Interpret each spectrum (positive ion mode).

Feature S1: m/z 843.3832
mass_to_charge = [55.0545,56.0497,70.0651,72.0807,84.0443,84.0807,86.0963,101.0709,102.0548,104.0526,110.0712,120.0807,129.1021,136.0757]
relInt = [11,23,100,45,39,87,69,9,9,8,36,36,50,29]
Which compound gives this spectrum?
By mass alone: 136.0757 C8H10NO+, 129.1021 C6H13N2O+, 120.0807 C8H10N+, 110.0712 C5H8N3+, 102.0548 C4H8NO2+, 101.0709 C4H9N2O+, 86.0963 C5H12N+, 84.0807 C5H10N+, 84.0443 C4H6NO+, 72.0807 C4H10N+, 70.0651 C4H8N+, 56.0497 C3H6N+, 55.0545 C4H7+. Often a marker: 136.0757 (tyrosine immonium), 120.0807 (phenylalanine immonium), 110.0712 (histidine immonium); isomers are possible. Formula: undetermined. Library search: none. RT = 301 s

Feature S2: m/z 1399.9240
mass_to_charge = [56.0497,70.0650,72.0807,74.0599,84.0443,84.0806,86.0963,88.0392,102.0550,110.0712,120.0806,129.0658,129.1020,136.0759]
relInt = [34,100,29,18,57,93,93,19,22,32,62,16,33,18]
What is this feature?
By mass alone: 136.0759 C8H10NO+, 129.1020 C6H13N2O+, 129.0658 C5H9N2O2+, 120.0806 C8H10N+, 110.0712 C5H8N3+, 102.0550 C4H8NO2+, 88.0392 C3H6NO2+, 86.0963 C5H12N+, 84.0806 C5H10N+, 84.0443 C4H6NO+, 74.0599 C3H8NO+, 72.0807 C4H10N+, 70.0650 C4H8N+, 56.0497 C3H6N+. Often a marker: 136.0759 (tyrosine immonium), 120.0806 (phenylalanine immonium), 110.0712 (histidine immonium); isomers are possible. Formula: undetermined. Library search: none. RT = 313 s

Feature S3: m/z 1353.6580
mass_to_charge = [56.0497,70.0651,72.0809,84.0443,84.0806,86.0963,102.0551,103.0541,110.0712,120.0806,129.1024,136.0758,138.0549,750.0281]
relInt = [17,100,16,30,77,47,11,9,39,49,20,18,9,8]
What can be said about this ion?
By mass alone: 138.0549 C7H8NO2+, 136.0758 C8H10NO+, 129.1024 C6H13N2O+, 120.0806 C8H10N+, 110.0712 C5H8N3+, 103.0541 C8H7+, 102.0551 C4H8NO2+, 86.0963 C5H12N+, 84.0806 C5H10N+, 84.0443 C4H6NO+, 72.0809 C4H10N+, 70.0651 C4H8N+, 56.0497 C3H6N+. Often a marker: 136.0758 (tyrosine immonium), 120.0806 (phenylalanine immonium), 110.0712 (histidine immonium); isomers are possible. Formula: undetermined. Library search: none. RT = 305 s

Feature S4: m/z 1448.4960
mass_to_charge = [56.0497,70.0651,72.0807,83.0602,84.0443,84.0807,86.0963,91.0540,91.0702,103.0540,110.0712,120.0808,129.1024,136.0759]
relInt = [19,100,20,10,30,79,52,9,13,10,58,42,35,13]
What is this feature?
By mass alone: 136.0759 C8H10NO+, 129.1024 C6H13N2O+, 120.0808 C8H10N+, 110.0712 C5H8N3+, 103.0540 C8H7+, 91.0540 C7H7+, 86.0963 C5H12N+, 84.0807 C5H10N+, 84.0443 C4H6NO+, 83.0602 C4H7N2+, 72.0807 C4H10N+, 70.0651 C4H8N+, 56.0497 C3H6N+. Often a marker: 120.0808 (phenylalanine immonium), 110.0712 (histidine immonium), 86.0963 (leucine or isoleucine immonium); isomers are possible. Formula: undetermined. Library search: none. RT = 293 s

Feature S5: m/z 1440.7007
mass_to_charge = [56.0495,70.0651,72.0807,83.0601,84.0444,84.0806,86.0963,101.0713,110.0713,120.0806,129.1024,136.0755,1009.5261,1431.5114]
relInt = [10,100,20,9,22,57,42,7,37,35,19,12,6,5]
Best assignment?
By mass alone: 136.0755 C8H10NO+, 129.1024 C6H13N2O+, 120.0806 C8H10N+, 110.0713 C5H8N3+, 101.0713 C4H9N2O+, 86.0963 C5H12N+, 84.0806 C5H10N+, 84.0444 C4H6NO+, 83.0601 C4H7N2+, 72.0807 C4H10N+, 70.0651 C4H8N+, 56.0495 C3H6N+. Often a marker: 120.0806 (phenylalanine immonium), 110.0713 (histidine immonium), 86.0963 (leucine or isoleucine immonium); isomers are possible. Formula: undetermined. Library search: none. RT = 300 s

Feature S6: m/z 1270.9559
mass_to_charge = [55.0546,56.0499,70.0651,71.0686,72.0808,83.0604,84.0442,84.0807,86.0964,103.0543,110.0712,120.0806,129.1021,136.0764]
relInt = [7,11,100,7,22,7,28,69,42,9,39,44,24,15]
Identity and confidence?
By mass alone: 129.1021 C6H13N2O+, 120.0806 C8H10N+, 110.0712 C5H8N3+, 103.0543 C8H7+, 86.0964 C5H12N+, 84.0807 C5H10N+, 84.0442 C4H6NO+, 83.0604 C4H7N2+, 72.0808 C4H10N+, 70.0651 C4H8N+, 56.0499 C3H6N+, 55.0546 C4H7+. Often a marker: 120.0806 (phenylalanine immonium), 110.0712 (histidine immonium), 86.0964 (leucine or isoleucine immonium); isomers are possible. Formula: undetermined. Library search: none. RT = 295 s

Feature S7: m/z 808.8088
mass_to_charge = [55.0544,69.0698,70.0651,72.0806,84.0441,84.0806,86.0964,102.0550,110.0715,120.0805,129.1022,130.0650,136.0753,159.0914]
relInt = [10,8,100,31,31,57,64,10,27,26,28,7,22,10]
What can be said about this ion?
By mass alone: 159.0914 C10H11N2+, 136.0753 C8H10NO+, 130.0650 C9H8N+, 129.1022 C6H13N2O+, 120.0805 C8H10N+, 110.0715 C5H8N3+, 102.0550 C4H8NO2+, 86.0964 C5H12N+, 84.0806 C5H10N+, 84.0441 C4H6NO+, 72.0806 C4H10N+, 70.0651 C4H8N+, 69.0698 C5H9+, 55.0544 C4H7+. Often a marker: 136.0753 (tyrosine immonium), 120.0805 (phenylalanine immonium), 110.0715 (histidine immonium); isomers are possible. Formula: undetermined. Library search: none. RT = 296 s

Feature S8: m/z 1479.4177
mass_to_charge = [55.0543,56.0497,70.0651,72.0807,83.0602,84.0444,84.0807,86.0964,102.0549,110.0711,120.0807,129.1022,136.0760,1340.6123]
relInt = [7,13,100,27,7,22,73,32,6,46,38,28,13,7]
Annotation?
By mass alone: 136.0760 C8H10NO+, 129.1022 C6H13N2O+, 120.0807 C8H10N+, 110.0711 C5H8N3+, 102.0549 C4H8NO2+, 86.0964 C5H12N+, 84.0807 C5H10N+, 84.0444 C4H6NO+, 83.0602 C4H7N2+, 72.0807 C4H10N+, 70.0651 C4H8N+, 56.0497 C3H6N+, 55.0543 C4H7+. Often a marker: 120.0807 (phenylalanine immonium), 110.0711 (histidine immonium), 86.0964 (leucine or isoleucine immonium); isomers are possible. Formula: undetermined. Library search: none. RT = 296 s

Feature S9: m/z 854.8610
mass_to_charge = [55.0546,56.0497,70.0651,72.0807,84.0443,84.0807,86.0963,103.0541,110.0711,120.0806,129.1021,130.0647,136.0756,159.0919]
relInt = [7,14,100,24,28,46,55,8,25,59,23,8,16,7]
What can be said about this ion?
By mass alone: 159.0919 C10H11N2+, 136.0756 C8H10NO+, 130.0647 C9H8N+, 129.1021 C6H13N2O+, 120.0806 C8H10N+, 110.0711 C5H8N3+, 103.0541 C8H7+, 86.0963 C5H12N+, 84.0807 C5H10N+, 84.0443 C4H6NO+, 72.0807 C4H10N+, 70.0651 C4H8N+, 56.0497 C3H6N+, 55.0546 C4H7+. Often a marker: 136.0756 (tyrosine immonium), 120.0806 (phenylalanine immonium), 110.0711 (histidine immonium); isomers are possible. Formula: undetermined. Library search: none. RT = 314 s

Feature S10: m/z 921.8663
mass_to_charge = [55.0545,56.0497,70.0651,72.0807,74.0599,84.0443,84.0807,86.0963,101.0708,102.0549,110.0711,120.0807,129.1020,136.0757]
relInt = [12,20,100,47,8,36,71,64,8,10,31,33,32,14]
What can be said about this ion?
By mass alone: 136.0757 C8H10NO+, 129.1020 C6H13N2O+, 120.0807 C8H10N+, 110.0711 C5H8N3+, 102.0549 C4H8NO2+, 101.0708 C4H9N2O+, 86.0963 C5H12N+, 84.0807 C5H10N+, 84.0443 C4H6NO+, 74.0599 C3H8NO+, 72.0807 C4H10N+, 70.0651 C4H8N+, 56.0497 C3H6N+, 55.0545 C4H7+. Often a marker: 120.0807 (phenylalanine immonium), 110.0711 (histidine immonium), 86.0963 (leucine or isoleucine immonium); isomers are possible. Formula: undetermined. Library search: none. RT = 308 s

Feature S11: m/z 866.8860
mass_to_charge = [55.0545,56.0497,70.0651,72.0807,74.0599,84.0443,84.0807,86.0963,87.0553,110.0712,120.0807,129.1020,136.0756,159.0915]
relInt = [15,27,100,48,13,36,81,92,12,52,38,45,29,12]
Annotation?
By mass alone: 159.0915 C10H11N2+, 136.0756 C8H10NO+, 129.1020 C6H13N2O+, 120.0807 C8H10N+, 110.0712 C5H8N3+, 87.0553 C3H7N2O+, 86.0963 C5H12N+, 84.0807 C5H10N+, 84.0443 C4H6NO+, 74.0599 C3H8NO+, 72.0807 C4H10N+, 70.0651 C4H8N+, 56.0497 C3H6N+, 55.0545 C4H7+. Often a marker: 136.0756 (tyrosine immonium), 120.0807 (phenylalanine immonium), 110.0712 (histidine immonium); isomers are possible. Formula: undetermined. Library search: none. RT = 315 s

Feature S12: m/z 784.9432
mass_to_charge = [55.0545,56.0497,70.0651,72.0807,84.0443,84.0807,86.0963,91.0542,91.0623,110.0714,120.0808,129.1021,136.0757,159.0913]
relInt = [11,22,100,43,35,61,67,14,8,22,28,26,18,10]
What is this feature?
By mass alone: 159.0913 C10H11N2+, 136.0757 C8H10NO+, 129.1021 C6H13N2O+, 120.0808 C8H10N+, 110.0714 C5H8N3+, 91.0542 C7H7+, 86.0963 C5H12N+, 84.0807 C5H10N+, 84.0443 C4H6NO+, 72.0807 C4H10N+, 70.0651 C4H8N+, 56.0497 C3H6N+, 55.0545 C4H7+. Often a marker: 136.0757 (tyrosine immonium), 120.0808 (phenylalanine immonium), 110.0714 (histidine immonium); isomers are possible. Formula: undetermined. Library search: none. RT = 302 s

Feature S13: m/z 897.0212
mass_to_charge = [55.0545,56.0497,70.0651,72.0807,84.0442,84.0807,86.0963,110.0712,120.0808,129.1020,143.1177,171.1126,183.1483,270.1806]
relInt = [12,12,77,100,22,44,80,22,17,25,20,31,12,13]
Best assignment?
By mass alone: 171.1126 C8H15N2O2+, 143.1177 C7H15N2O+, 129.1020 C6H13N2O+, 120.0808 C8H10N+, 110.0712 C5H8N3+, 86.0963 C5H12N+, 84.0807 C5H10N+, 84.0442 C4H6NO+, 72.0807 C4H10N+, 70.0651 C4H8N+, 56.0497 C3H6N+, 55.0545 C4H7+. Often a marker: 120.0808 (phenylalanine immonium), 110.0712 (histidine immonium), 86.0963 (leucine or isoleucine immonium); isomers are possible. Formula: undetermined. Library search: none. RT = 296 s

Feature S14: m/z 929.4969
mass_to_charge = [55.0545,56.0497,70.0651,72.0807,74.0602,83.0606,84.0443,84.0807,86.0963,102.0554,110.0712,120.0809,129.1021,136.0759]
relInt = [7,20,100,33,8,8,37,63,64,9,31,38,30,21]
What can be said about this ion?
By mass alone: 136.0759 C8H10NO+, 129.1021 C6H13N2O+, 120.0809 C8H10N+, 110.0712 C5H8N3+, 102.0554 C4H8NO2+, 86.0963 C5H12N+, 84.0807 C5H10N+, 84.0443 C4H6NO+, 83.0606 C4H7N2+, 74.0602 C3H8NO+, 72.0807 C4H10N+, 70.0651 C4H8N+, 56.0497 C3H6N+, 55.0545 C4H7+. Often a marker: 136.0759 (tyrosine immonium), 120.0809 (phenylalanine immonium), 110.0712 (histidine immonium); isomers are possible. Formula: undetermined. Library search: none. RT = 314 s

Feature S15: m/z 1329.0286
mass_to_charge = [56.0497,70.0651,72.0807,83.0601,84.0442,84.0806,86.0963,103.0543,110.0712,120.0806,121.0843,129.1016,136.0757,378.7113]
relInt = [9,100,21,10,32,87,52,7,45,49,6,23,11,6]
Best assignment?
By mass alone: 136.0757 C8H10NO+, 120.0806 C8H10N+, 110.0712 C5H8N3+, 103.0543 C8H7+, 86.0963 C5H12N+, 84.0806 C5H10N+, 84.0442 C4H6NO+, 83.0601 C4H7N2+, 72.0807 C4H10N+, 70.0651 C4H8N+, 56.0497 C3H6N+. Often a marker: 120.0806 (phenylalanine immonium), 110.0712 (histidine immonium), 86.0963 (leucine or isoleucine immonium); isomers are possible. Formula: undetermined. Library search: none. RT = 295 s

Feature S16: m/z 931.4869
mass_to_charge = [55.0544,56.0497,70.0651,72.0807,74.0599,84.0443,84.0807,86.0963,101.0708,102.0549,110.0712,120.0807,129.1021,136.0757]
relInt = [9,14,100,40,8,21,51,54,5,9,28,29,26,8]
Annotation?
By mass alone: 136.0757 C8H10NO+, 129.1021 C6H13N2O+, 120.0807 C8H10N+, 110.0712 C5H8N3+, 102.0549 C4H8NO2+, 101.0708 C4H9N2O+, 86.0963 C5H12N+, 84.0807 C5H10N+, 84.0443 C4H6NO+, 74.0599 C3H8NO+, 72.0807 C4H10N+, 70.0651 C4H8N+, 56.0497 C3H6N+, 55.0544 C4H7+. Often a marker: 120.0807 (phenylalanine immonium), 110.0712 (histidine immonium), 86.0963 (leucine or isoleucine immonium); isomers are possible. Formula: undetermined. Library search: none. RT = 309 s

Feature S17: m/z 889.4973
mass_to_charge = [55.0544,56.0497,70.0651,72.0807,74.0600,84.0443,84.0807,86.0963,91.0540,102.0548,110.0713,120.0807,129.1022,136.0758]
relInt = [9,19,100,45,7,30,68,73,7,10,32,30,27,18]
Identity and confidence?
By mass alone: 136.0758 C8H10NO+, 129.1022 C6H13N2O+, 120.0807 C8H10N+, 110.0713 C5H8N3+, 102.0548 C4H8NO2+, 91.0540 C7H7+, 86.0963 C5H12N+, 84.0807 C5H10N+, 84.0443 C4H6NO+, 74.0600 C3H8NO+, 72.0807 C4H10N+, 70.0651 C4H8N+, 56.0497 C3H6N+, 55.0544 C4H7+. Often a marker: 136.0758 (tyrosine immonium), 120.0807 (phenylalanine immonium), 110.0713 (histidine immonium); isomers are possible. Formula: undetermined. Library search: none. RT = 306 s

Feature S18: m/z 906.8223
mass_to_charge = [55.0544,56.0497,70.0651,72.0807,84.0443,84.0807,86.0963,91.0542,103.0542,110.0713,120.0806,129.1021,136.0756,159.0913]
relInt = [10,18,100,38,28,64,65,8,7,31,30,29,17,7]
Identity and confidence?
By mass alone: 159.0913 C10H11N2+, 136.0756 C8H10NO+, 129.1021 C6H13N2O+, 120.0806 C8H10N+, 110.0713 C5H8N3+, 103.0542 C8H7+, 91.0542 C7H7+, 86.0963 C5H12N+, 84.0807 C5H10N+, 84.0443 C4H6NO+, 72.0807 C4H10N+, 70.0651 C4H8N+, 56.0497 C3H6N+, 55.0544 C4H7+. Often a marker: 136.0756 (tyrosine immonium), 120.0806 (phenylalanine immonium), 110.0713 (histidine immonium); isomers are possible. Formula: undetermined. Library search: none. RT = 304 s

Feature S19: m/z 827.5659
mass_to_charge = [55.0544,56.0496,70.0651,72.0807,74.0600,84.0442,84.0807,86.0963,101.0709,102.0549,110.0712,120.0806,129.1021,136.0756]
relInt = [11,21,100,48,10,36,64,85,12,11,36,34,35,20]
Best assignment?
By mass alone: 136.0756 C8H10NO+, 129.1021 C6H13N2O+, 120.0806 C8H10N+, 110.0712 C5H8N3+, 102.0549 C4H8NO2+, 101.0709 C4H9N2O+, 86.0963 C5H12N+, 84.0807 C5H10N+, 84.0442 C4H6NO+, 74.0600 C3H8NO+, 72.0807 C4H10N+, 70.0651 C4H8N+, 56.0496 C3H6N+, 55.0544 C4H7+. Often a marker: 136.0756 (tyrosine immonium), 120.0806 (phenylalanine immonium), 110.0712 (histidine immonium); isomers are possible. Formula: undetermined. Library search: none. RT = 312 s

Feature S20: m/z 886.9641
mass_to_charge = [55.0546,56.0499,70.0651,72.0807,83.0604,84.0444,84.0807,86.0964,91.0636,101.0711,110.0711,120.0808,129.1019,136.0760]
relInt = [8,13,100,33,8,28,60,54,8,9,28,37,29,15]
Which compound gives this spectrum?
By mass alone: 136.0760 C8H10NO+, 129.1019 C6H13N2O+, 120.0808 C8H10N+, 110.0711 C5H8N3+, 101.0711 C4H9N2O+, 86.0964 C5H12N+, 84.0807 C5H10N+, 84.0444 C4H6NO+, 83.0604 C4H7N2+, 72.0807 C4H10N+, 70.0651 C4H8N+, 56.0499 C3H6N+, 55.0546 C4H7+. Often a marker: 120.0808 (phenylalanine immonium), 110.0711 (histidine immonium), 86.0964 (leucine or isoleucine immonium); isomers are possible. Formula: undetermined. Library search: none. RT = 310 s

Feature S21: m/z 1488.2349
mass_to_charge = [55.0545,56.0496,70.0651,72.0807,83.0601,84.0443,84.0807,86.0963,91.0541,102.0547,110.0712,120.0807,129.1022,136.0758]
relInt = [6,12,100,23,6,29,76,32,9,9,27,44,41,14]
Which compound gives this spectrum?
By mass alone: 136.0758 C8H10NO+, 129.1022 C6H13N2O+, 120.0807 C8H10N+, 110.0712 C5H8N3+, 102.0547 C4H8NO2+, 91.0541 C7H7+, 86.0963 C5H12N+, 84.0807 C5H10N+, 84.0443 C4H6NO+, 83.0601 C4H7N2+, 72.0807 C4H10N+, 70.0651 C4H8N+, 56.0496 C3H6N+, 55.0545 C4H7+. Often a marker: 120.0807 (phenylalanine immonium), 110.0712 (histidine immonium), 86.0963 (leucine or isoleucine immonium); isomers are possible. Formula: undetermined. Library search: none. RT = 298 s

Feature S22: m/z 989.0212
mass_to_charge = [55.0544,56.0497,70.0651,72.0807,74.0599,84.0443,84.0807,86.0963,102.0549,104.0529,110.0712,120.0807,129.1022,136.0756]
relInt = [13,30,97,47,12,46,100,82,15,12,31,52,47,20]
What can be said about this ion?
By mass alone: 136.0756 C8H10NO+, 129.1022 C6H13N2O+, 120.0807 C8H10N+, 110.0712 C5H8N3+, 102.0549 C4H8NO2+, 86.0963 C5H12N+, 84.0807 C5H10N+, 84.0443 C4H6NO+, 74.0599 C3H8NO+, 72.0807 C4H10N+, 70.0651 C4H8N+, 56.0497 C3H6N+, 55.0544 C4H7+. Often a marker: 136.0756 (tyrosine immonium), 120.0807 (phenylalanine immonium), 110.0712 (histidine immonium); isomers are possible. Formula: undetermined. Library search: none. RT = 314 s

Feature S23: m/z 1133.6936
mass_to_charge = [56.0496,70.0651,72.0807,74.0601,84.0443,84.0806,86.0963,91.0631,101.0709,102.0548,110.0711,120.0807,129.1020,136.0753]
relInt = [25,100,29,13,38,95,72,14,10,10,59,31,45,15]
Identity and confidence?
By mass alone: 136.0753 C8H10NO+, 129.1020 C6H13N2O+, 120.0807 C8H10N+, 110.0711 C5H8N3+, 102.0548 C4H8NO2+, 101.0709 C4H9N2O+, 86.0963 C5H12N+, 84.0806 C5H10N+, 84.0443 C4H6NO+, 74.0601 C3H8NO+, 72.0807 C4H10N+, 70.0651 C4H8N+, 56.0496 C3H6N+. Often a marker: 136.0753 (tyrosine immonium), 120.0807 (phenylalanine immonium), 110.0711 (histidine immonium); isomers are possible. Formula: undetermined. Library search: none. RT = 314 s

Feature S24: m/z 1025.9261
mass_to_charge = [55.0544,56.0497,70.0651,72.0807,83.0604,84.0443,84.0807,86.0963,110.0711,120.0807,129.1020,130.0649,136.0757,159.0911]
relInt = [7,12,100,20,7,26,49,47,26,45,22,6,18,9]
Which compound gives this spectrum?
By mass alone: 159.0911 C10H11N2+, 136.0757 C8H10NO+, 130.0649 C9H8N+, 129.1020 C6H13N2O+, 120.0807 C8H10N+, 110.0711 C5H8N3+, 86.0963 C5H12N+, 84.0807 C5H10N+, 84.0443 C4H6NO+, 83.0604 C4H7N2+, 72.0807 C4H10N+, 70.0651 C4H8N+, 56.0497 C3H6N+, 55.0544 C4H7+. Often a marker: 136.0757 (tyrosine immonium), 120.0807 (phenylalanine immonium), 110.0711 (histidine immonium); isomers are possible. Formula: undetermined. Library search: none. RT = 317 s

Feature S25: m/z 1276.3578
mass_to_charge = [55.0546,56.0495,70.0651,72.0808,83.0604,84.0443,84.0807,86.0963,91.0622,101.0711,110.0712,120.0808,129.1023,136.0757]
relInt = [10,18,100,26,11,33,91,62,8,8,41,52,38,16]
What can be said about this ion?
By mass alone: 136.0757 C8H10NO+, 129.1023 C6H13N2O+, 120.0808 C8H10N+, 110.0712 C5H8N3+, 101.0711 C4H9N2O+, 86.0963 C5H12N+, 84.0807 C5H10N+, 84.0443 C4H6NO+, 83.0604 C4H7N2+, 72.0808 C4H10N+, 70.0651 C4H8N+, 56.0495 C3H6N+, 55.0546 C4H7+. Often a marker: 136.0757 (tyrosine immonium), 120.0808 (phenylalanine immonium), 110.0712 (histidine immonium); isomers are possible. Formula: undetermined. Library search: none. RT = 294 s

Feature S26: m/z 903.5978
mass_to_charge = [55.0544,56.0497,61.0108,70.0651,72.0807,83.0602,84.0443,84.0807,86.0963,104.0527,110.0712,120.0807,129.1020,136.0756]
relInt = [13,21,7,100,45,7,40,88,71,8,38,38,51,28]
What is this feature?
By mass alone: 136.0756 C8H10NO+, 129.1020 C6H13N2O+, 120.0807 C8H10N+, 110.0712 C5H8N3+, 86.0963 C5H12N+, 84.0807 C5H10N+, 84.0443 C4H6NO+, 83.0602 C4H7N2+, 72.0807 C4H10N+, 70.0651 C4H8N+, 56.0497 C3H6N+, 55.0544 C4H7+. Often a marker: 136.0756 (tyrosine immonium), 120.0807 (phenylalanine immonium), 110.0712 (histidine immonium); isomers are possible. Formula: undetermined. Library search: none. RT = 299 s

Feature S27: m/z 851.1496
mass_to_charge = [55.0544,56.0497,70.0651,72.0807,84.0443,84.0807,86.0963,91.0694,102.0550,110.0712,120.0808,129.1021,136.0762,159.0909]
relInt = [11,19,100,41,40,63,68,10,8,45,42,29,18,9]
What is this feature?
By mass alone: 159.0909 C10H11N2+, 129.1021 C6H13N2O+, 120.0808 C8H10N+, 110.0712 C5H8N3+, 102.0550 C4H8NO2+, 86.0963 C5H12N+, 84.0807 C5H10N+, 84.0443 C4H6NO+, 72.0807 C4H10N+, 70.0651 C4H8N+, 56.0497 C3H6N+, 55.0544 C4H7+. Often a marker: 120.0808 (phenylalanine immonium), 110.0712 (histidine immonium), 86.0963 (leucine or isoleucine immonium); isomers are possible. Formula: undetermined. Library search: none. RT = 305 s

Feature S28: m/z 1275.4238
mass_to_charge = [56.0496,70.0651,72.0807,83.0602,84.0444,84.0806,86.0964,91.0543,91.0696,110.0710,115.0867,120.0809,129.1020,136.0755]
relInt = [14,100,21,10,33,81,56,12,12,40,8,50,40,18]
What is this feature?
By mass alone: 136.0755 C8H10NO+, 129.1020 C6H13N2O+, 120.0809 C8H10N+, 115.0867 C5H11N2O+, 110.0710 C5H8N3+, 91.0543 C7H7+, 86.0964 C5H12N+, 84.0806 C5H10N+, 84.0444 C4H6NO+, 83.0602 C4H7N2+, 72.0807 C4H10N+, 70.0651 C4H8N+, 56.0496 C3H6N+. Often a marker: 136.0755 (tyrosine immonium), 120.0809 (phenylalanine immonium), 110.0710 (histidine immonium); isomers are possible. Formula: undetermined. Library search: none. RT = 296 s

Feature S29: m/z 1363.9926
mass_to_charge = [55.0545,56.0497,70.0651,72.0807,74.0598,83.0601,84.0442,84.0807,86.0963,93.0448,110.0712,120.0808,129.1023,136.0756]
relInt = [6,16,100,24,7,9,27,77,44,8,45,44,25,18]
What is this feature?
By mass alone: 136.0756 C8H10NO+, 129.1023 C6H13N2O+, 120.0808 C8H10N+, 110.0712 C5H8N3+, 93.0448 C5H5N2+, 86.0963 C5H12N+, 84.0807 C5H10N+, 84.0442 C4H6NO+, 83.0601 C4H7N2+, 74.0598 C3H8NO+, 72.0807 C4H10N+, 70.0651 C4H8N+, 56.0497 C3H6N+, 55.0545 C4H7+. Often a marker: 136.0756 (tyrosine immonium), 120.0808 (phenylalanine immonium), 110.0712 (histidine immonium); isomers are possible. Formula: undetermined. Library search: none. RT = 293 s

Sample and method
Sample origin: Mus musculus
MS platform: Q Exactive
Material: ileum
Extract: 70% methanol
Project: BAAT knockout mouse metabolome
